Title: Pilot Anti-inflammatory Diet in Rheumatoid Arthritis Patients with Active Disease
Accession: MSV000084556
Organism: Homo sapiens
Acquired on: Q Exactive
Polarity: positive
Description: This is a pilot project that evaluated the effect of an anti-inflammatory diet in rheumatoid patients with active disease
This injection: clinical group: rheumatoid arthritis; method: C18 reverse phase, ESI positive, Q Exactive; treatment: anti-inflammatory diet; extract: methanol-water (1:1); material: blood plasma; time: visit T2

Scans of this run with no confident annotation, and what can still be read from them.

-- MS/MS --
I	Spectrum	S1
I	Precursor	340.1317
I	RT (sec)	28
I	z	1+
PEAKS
• 69.046, 6 = C3H5N2+
• 107.049, 20 = C7H7O+
• 122.061, 6 = C7H8NO+ (*C(N)c1ccc(O)cc1)
• 126.038, 6 = C6H8NS+
• 143.064, 5 = C6H11N2S+ (C9H11NO4 lost)
• 160.043, 8 = C6H10NO2S+ (*C1NC(C(=O)O)C(C)(C)S1)
• 189.069, 100 = C7H13N2O2S+ (*NCC1NC(C(=O)O)C(C)(C)S1)
• 191.082, 4 = C10H11N2O2+ (C5H11NO2S lost)
• 229.064, 9 = C9H13N2O3S+ (C6H9NO lost)
• 295.111, 5 = C14H19N2O3S+ (CH3NO lost)
• 305.095, 7 = C15H17N2O3S+ (H2O + NH3 lost)
• 323.106, 63 = C15H19N2O4S+ (NH3 lost)
[M+H]+ of C15H21N3O4S, probably CC1(C)SC(CNC(=O)C(N)c2ccc(O)cc2)NC1C(=O)O. Likely class: Carboxylic acids and derivatives.
Possible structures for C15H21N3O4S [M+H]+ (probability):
CC1(C)SC(CNC(=O)C(N)c2ccc(O)cc2)NC1C(=O)O: 0.73
other: 0.27

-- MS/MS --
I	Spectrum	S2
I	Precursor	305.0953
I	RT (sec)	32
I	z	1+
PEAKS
• 70.066, 6 = C4H8N+
• 72.081, 14 = C4H10N+
• 111.092, 6 = C6H11N2+ (C9H6O3S lost)
• 114.001, 29 = C4H4NOS+ (C11H13NO2 lost)
• 119.049, 5 = C8H7O+ (C7H10N2O2S lost)
• 122.060, 8 = C7H8NO+ (C8H9NO2S lost)
• 137.006, 8 = C7H5OS+ (C8H12N2O2 lost)
• 151.087, 7 = C8H11N2O+ (C7H6O2S lost)
• 156.048, 7 = C7H10NOS+ (C8H7NO2 lost)
• 167.016, 6 = C8H7O2S+ (C7H10N2O lost)
• 167.082, 18 = C8H11N2O2+ (C7H6OS lost)
• 178.032, 13 = C9H8NOS+ (C6H9NO2 lost)
• 180.048, 13 = C9H10NOS+ (C6H7NO2 lost)
• 183.059, 6 = C8H11N2OS+ (C7H6O2 lost)
• 185.070, 6 = C11H9N2O+ (C4H8O2S lost)
• 206.027, 5 = C10H8NO2S+ (C5H9NO lost)
• 211.053, 39 = C9H11N2O2S+ (C6H6O lost)
• 216.102, 11 = C13H14NO2+ (C2H3NOS lost)
• 234.021, 34 = C11H8NO3S+ (C4H9N lost)
• 260.871, 5
• 277.101, 17 = C14H17N2O2S+ (CO lost)
• 305.095, 100 = precursor
Likely formula C15H16N2O3S ([M+H]+, ion C15H17N2O3S+).

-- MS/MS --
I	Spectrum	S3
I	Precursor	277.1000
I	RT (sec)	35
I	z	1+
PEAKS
• 84.081, 23 = C5H10N+ (C9H7NO2S lost)
• 89.117, 5
• 123.968, 6
• 137.006, 11 = C7H5OS+ (C7H12N2O lost)
• 139.087, 17 = C7H11N2O+ (C7H6OS lost)
• 178.033, 9 = C9H8NOS+ (C5H9NO lost)
• 180.048, 9 = C9H10NOS+ (C5H7NO lost)
• 216.102, 100 = C13H14NO2+ (CH3NS lost)
• 277.100, 24 = precursor
Likely formula C14H16N2O2S ([M+H]+, ion C14H17N2O2S+).

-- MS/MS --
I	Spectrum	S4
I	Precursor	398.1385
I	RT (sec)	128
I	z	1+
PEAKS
• 87.027, 5 = C4H7S+
• 107.050, 9 = C7H7O+
• 114.038, 9 = C5H8NS+
• 127.050, 22 = C5H7N2O2+
• 134.061, 9 = C8H8NO+
• 160.043, 74 = C6H10NO2S+
• 162.056, 6 = C9H8NO2+
• 187.054, 8
• 190.051, 6
• 194.082, 20 = C10H12NO3+
• 217.061, 10 = C11H9N2O3+ (C6H15NO3S lost)
• 221.094, 5
• 222.076, 8 = C11H12NO4+ (C6H12N2O2S lost)
• 235.071, 4 = C11H11N2O4+ (C6H13NO2S lost)
• 243.043, 5 = C9H11N2O4S+ (C8H13NO2 lost)
• 249.087, 16 = C12H13N2O4+ (C5H11NO2S lost)
• 255.042, 18
• 301.119, 13 = C16H17N2O4+ (CH7NO2S lost)
• 307.952, 5
• 335.105, 8
• 349.085, 100 = C16H17N2O5S+ (CH7NO lost)
• 381.111, 22 = C17H21N2O6S+ (NH3 lost)
The ion is C17H24N3O6S+.
Possible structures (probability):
COC(=O)C(NC(=O)C(N)c1ccc(O)cc1)C1NC(C(=O)O)C(C)(C)S1 as [M+H]+: 0.30
COC1(NC(=O)COc2ccccc2)C(=O)N2C(C(=O)O)C(C)(C)SC21 as [M+NH4]+: 0.09
other: 0.61

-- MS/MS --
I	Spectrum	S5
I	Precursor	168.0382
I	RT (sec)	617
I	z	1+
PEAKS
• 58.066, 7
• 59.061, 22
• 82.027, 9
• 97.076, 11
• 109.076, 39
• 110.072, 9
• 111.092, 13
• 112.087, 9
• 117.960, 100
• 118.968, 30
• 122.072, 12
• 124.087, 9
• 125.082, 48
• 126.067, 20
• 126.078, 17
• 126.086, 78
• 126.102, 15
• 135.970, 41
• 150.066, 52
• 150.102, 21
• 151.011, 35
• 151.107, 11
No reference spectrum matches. No formula scored well. Mass differences fit NH3 to 151.011.
